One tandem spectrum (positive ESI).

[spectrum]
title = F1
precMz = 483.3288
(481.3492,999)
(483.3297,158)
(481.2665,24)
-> Best ion formula, uncertain: C25H48NaO7+. Another ion of the same compound would help confirm this. Much of the strong signal is not assigned to this ion. It comes off at 7.8 min.

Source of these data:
Source: Homo sapiens
MS platform: maXis
Study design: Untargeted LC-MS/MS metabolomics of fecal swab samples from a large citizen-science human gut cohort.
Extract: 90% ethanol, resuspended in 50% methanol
Material: feces
Clinical group: unhealthy (not otherwise specified)
Project: AmericanGut3K dataset
Tags: Fecal
